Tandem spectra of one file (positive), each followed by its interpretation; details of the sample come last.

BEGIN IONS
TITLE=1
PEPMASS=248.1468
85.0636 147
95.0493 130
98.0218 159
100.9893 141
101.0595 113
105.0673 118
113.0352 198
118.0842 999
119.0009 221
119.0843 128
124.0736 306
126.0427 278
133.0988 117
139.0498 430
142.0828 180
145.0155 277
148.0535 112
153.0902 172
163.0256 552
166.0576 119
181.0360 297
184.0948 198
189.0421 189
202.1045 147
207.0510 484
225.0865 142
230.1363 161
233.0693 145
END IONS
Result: Precursor loses H2O to 230.1363, C2H6O to 202.1045. No formula scored well. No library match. RT 2.9 min.

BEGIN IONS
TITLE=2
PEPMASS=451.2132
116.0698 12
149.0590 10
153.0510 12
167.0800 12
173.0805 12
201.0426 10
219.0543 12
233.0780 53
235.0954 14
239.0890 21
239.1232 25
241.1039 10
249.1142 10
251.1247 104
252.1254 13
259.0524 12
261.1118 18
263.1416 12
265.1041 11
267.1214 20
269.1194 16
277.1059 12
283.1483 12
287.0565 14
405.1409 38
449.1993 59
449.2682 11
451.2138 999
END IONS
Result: By mass alone: 116.0698 C5H10NO2+. No formula scored well. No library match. RT 2.5 min.

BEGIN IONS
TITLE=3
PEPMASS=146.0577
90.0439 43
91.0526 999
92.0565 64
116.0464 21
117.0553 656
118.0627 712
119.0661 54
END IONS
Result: Precursor loses CO to 118.0627. No formula scored well. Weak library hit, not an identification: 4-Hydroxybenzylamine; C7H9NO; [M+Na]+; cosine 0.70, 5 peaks. RT 3.2 min.

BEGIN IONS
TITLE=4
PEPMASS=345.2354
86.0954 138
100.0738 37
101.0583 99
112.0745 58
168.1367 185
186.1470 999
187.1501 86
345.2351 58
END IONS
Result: Ion C17H33N2O5+, likely [M+H]+ of C17H32N2O5; structure open. Class: Carboxylic acids and derivatives. Estimated probability 0.79. RT 2.9 min.
Fragment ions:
m/z 345.2351 precursor
m/z 186.1470 C10H20NO2+
m/z 168.1367 C10H18NO+
m/z 112.0745 C6H10NO+
m/z 101.0583 C5H9O2+
m/z 86.0954 C5H12N+

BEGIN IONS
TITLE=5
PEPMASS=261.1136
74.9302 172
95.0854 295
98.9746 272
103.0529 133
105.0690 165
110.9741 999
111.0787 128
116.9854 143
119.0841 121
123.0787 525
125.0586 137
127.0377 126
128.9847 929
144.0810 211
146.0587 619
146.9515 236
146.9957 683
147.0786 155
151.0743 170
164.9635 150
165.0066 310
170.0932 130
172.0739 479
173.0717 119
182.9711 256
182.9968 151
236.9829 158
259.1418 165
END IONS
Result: Ion formula probably C15H17O4+. This scan alone may not settle the call. Much of the strong signal is not assigned to this ion. RT 2.7 min.

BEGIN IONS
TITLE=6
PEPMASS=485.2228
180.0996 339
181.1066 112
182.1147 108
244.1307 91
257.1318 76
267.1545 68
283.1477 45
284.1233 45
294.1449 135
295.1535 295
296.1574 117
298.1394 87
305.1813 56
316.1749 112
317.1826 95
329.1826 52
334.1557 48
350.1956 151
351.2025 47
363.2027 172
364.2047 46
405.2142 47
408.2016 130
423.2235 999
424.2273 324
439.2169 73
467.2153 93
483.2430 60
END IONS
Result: Candidate ion formulas, none certain: C25H33N4O4S+, score 0.18. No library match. RT 3.0 min.

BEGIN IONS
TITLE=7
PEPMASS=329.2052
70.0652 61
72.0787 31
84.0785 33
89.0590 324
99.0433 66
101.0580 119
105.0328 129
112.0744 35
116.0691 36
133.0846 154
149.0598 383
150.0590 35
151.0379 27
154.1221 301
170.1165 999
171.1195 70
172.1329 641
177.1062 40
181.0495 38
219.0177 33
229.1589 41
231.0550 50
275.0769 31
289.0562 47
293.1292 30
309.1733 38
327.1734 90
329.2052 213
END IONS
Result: By mass alone: 89.0590 C4H9O2+, 70.0652 C4H8N+. Possible markers: 89.0590 (polyethylene glycol unit). No formula scored well. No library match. RT 2.6 min.

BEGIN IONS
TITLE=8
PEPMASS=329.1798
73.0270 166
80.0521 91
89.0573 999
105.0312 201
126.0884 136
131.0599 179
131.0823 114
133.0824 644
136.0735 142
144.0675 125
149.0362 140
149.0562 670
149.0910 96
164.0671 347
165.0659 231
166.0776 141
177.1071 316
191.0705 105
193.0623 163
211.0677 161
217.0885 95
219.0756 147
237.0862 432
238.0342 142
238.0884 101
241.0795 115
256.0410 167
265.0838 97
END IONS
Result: By mass alone: 149.0910 C5H13N2O3+, 73.0270 C3H5O2+. No formula scored well. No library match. RT 3.5 min.

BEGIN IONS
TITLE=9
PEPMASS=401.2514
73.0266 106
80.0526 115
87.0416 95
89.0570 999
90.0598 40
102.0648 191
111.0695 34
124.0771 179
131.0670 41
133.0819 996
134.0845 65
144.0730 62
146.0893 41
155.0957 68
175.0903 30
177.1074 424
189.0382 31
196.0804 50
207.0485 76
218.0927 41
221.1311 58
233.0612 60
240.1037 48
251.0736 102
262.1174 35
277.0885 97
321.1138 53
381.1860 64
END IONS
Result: By mass alone: 102.0648 C3H8N3O+, 73.0266 C3H5O2+. No formula scored well. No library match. RT 3.6 min.

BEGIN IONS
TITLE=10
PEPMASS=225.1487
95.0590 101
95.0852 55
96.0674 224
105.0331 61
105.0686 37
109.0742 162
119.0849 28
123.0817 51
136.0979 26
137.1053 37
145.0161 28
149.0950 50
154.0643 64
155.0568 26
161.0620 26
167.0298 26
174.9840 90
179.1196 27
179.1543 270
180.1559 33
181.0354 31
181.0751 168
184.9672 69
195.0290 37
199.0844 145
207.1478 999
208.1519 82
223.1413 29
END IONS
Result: Ion formula probably C13H21O3+. Another ion of the same compound would help confirm this. Much of the strong signal is not assigned to this ion. RT 2.7 min.

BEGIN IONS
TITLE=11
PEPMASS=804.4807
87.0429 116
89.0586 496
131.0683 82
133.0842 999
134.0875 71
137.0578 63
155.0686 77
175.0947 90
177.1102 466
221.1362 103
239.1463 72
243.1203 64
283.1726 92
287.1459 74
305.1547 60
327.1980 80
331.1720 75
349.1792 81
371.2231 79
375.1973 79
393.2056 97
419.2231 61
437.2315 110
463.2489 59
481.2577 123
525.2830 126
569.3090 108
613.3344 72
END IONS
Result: By mass alone: 89.0586 C4H9O2+, 87.0429 C4H7O2+. Possible markers: 89.0586 (polyethylene glycol unit). No formula scored well. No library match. RT 4.1 min.

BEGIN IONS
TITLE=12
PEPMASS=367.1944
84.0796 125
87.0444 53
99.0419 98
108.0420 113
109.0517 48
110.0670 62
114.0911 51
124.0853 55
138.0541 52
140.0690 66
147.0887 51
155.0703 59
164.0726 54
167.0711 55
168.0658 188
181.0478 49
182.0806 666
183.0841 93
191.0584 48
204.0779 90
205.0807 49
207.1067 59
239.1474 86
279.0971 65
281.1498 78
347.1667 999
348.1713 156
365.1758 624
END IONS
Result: By mass alone: 87.0444 C4H7O2+, 84.0796 C5H10N+. No formula scored well. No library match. RT 2.5 min.

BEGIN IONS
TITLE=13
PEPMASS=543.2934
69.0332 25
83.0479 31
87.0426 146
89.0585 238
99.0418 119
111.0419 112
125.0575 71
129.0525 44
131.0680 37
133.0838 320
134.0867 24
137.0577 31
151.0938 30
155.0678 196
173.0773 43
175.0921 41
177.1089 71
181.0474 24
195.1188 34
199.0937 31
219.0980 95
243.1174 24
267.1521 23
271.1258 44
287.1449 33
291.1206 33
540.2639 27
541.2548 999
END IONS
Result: By mass alone: 89.0585 C4H9O2+, 87.0426 C4H7O2+. Possible markers: 89.0585 (polyethylene glycol unit). No formula scored well. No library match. RT 3.2 min.

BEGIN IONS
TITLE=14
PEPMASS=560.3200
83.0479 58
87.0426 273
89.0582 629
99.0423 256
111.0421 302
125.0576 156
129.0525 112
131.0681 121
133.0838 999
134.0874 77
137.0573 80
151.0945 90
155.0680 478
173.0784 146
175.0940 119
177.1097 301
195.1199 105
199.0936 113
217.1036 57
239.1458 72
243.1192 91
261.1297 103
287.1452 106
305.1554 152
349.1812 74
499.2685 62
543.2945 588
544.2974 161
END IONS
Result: Precursor loses NH3 to 543.2945. By mass alone: 89.0582 C4H9O2+, 87.0426 C4H7O2+. Possible markers: 89.0582 (polyethylene glycol unit). Candidate ion formulas, none certain: C26H46N3O10+, score 0.18. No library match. RT 3.2 min.

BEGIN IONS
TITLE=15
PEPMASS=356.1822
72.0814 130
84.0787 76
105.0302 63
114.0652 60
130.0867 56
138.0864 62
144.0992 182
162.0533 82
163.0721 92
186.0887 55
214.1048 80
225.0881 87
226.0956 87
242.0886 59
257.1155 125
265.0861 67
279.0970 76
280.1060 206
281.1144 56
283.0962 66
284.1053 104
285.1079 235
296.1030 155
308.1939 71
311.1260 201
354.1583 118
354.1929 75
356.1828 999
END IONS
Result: Composition C21H26NO4+; not identified further. This scan alone may not settle the call. RT 2.9 min.

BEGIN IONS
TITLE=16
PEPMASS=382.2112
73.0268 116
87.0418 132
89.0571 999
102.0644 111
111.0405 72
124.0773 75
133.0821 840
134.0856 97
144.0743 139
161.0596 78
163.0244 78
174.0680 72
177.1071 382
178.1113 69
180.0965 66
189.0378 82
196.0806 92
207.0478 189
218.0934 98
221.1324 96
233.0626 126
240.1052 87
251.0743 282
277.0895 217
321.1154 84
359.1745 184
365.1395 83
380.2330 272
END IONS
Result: Ion formula probably C20H29N3NaO3+. Another ion of the same compound would help confirm this. RT 3.6 min.

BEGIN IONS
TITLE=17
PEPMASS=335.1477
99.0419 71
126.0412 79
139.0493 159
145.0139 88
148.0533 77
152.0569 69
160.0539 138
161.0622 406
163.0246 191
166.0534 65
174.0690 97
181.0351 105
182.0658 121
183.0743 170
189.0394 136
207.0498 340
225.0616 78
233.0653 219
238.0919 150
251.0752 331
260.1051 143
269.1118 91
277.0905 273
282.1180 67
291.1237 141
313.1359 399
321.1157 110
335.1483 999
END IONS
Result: Likely calcium adduct ion: CaC15H25N3O3+. Estimated probability 0.64. RT 3.4 min.

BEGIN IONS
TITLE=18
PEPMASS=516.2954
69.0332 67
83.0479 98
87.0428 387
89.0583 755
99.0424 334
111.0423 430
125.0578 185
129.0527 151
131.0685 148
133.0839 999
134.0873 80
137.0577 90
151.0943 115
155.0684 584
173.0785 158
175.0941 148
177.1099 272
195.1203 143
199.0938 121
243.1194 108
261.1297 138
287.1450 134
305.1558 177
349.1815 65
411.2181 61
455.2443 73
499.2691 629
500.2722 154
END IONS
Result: Precursor loses NH3 to 499.2691. By mass alone: 89.0583 C4H9O2+, 87.0428 C4H7O2+. Possible markers: 89.0583 (polyethylene glycol unit). No formula scored well. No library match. RT 3.1 min.

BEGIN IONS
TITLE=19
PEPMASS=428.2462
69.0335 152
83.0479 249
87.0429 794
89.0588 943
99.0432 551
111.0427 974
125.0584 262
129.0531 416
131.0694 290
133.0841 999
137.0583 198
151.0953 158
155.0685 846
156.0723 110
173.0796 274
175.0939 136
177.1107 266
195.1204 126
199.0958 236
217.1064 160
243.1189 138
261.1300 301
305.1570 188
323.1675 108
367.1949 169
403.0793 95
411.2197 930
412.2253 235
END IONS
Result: Ion C18H38NO10+, likely [M+NH4]+ of C18H34O10; structure open. Estimated probability 0.97. RT 2.8 min.
Fragment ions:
m/z 411.2197 C18H35O10+
m/z 367.1949 C16H31O9+
m/z 323.1675 C14H27O8+
m/z 217.1064 C10H17O5+
m/z 199.0958 C10H15O4+
m/z 177.1107 C8H17O4+
m/z 173.0796 C8H13O4+
m/z 151.0953 C6H15O4+
m/z 137.0583 C8H9O2+
m/z 131.0694 C6H11O3+
m/z 129.0531 C6H9O3+
m/z 125.0584 C7H9O2+
m/z 111.0427 C6H7O2+
m/z 99.0432 C5H7O2+
m/z 89.0588 C4H9O2+
m/z 87.0429 C4H7O2+
m/z 83.0479 C5H7O+
m/z 69.0335 C4H5O+

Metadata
Species: Homo sapiens
Acquired on: impact
Method: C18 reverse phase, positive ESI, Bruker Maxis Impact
Material: feces
Extract: methanol-water (1:1)
Clinical group: type 1 diabetes
Project: SEED Grants - - Fecal
